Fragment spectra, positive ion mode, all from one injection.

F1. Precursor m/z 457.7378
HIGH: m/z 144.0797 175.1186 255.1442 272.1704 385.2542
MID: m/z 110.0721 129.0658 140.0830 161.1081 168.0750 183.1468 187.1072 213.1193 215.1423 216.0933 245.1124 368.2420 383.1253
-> Not annotated. RT 1.4 min.

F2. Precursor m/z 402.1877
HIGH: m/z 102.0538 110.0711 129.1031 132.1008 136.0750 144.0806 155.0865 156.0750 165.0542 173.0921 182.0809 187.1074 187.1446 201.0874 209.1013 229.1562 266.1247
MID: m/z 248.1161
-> By mass alone: 144.0806 C10H10N+, 129.1031 C6H13N2O+, 102.0538 C4H8NO2+. Candidate ion formulas, none certain: C17H28N3O8+, score 0.11. RT 1.3 min.

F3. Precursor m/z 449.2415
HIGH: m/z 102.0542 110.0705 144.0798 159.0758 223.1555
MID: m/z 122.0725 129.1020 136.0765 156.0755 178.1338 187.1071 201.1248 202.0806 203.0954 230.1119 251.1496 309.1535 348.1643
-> By mass alone: 159.0758 C6H11N2O3+, 136.0765 C8H10NO+, 110.0705 C5H8N3+, 102.0542 C4H8NO2+. Commonly read as 136.0765 (tyrosine immonium), 110.0705 (histidine immonium), though other structures fit. RT 1.3 min.

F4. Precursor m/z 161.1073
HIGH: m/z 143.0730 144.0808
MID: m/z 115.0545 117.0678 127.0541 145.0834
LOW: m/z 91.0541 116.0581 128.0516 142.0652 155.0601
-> [M+H]+ of C10H12N2, probably Tryptamine, NCCc1c[nH]c2ccccc12. Estimated probability 0.83. RT 1.4 min.
Fragment ions: 115.0545 = C9H7+ loss of CH6N2; 143.0730 = C10H9N+•; 144.0808 = C10H10N+ loss of NH3
Candidates for C10H12N2 [M+H]+, with the chance of each: Tryptamine, NCCc1c[nH]c2ccccc12 0.83; none of these 0.17

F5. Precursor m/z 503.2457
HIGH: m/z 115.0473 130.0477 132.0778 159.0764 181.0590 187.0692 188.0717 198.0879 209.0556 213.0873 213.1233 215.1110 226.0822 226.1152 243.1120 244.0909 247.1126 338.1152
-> No confident match or formula. RT 1.2 min.

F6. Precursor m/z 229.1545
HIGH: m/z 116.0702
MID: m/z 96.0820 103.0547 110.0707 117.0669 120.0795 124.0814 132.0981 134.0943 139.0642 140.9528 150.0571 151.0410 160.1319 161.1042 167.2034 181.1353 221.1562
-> C11H21N2O3+; most likely C11H20N2O3 as [M+H]+. No structure assigned. A better scan would help confirm this. Estimated probability 0.73. RT 1.3 min.
Fragment ions: 103.0547 = C8H7+; 116.0702 = C5H10NO2+; 120.0795 = C8H10N+; 160.1319 = C8H18NO2+ loss of C3H3NO

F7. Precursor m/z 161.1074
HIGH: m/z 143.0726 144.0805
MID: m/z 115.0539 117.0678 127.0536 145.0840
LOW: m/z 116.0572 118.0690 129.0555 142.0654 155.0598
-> [M+H]+ of C10H12N2, probably Tryptamine, NCCc1c[nH]c2ccccc12. Estimated probability 0.83. RT 1.3 min.
Fragment ions: 115.0539 = C9H7+ loss of CH6N2; 143.0726 = C10H9N+•; 144.0805 = C10H10N+ loss of NH3
Candidates for C10H12N2 [M+H]+, with the chance of each: Tryptamine, NCCc1c[nH]c2ccccc12 0.83; none of these 0.17

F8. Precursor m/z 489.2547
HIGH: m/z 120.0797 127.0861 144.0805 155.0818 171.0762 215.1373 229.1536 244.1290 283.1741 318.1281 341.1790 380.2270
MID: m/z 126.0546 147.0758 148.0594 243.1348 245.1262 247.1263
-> By mass alone: 147.0758 C5H11N2O3+, 144.0805 C10H10N+. RT 1.3 min.

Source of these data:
Organisms in the study include: Homo sapiens, Rattus norvegicus
Instrument: maXis
Preparation in this study: Stool extracts, C18 reversed-phase UHPLC, Bruker maXis Impact QTOF, positive polarity LC-MS/MS.
Sample: method: C18 RP-UHPLC, positive mode, Bruker maXis Impact; material: stool
Dataset: Global Stool Dataset - C18-LC-MS/MS Positive polarity
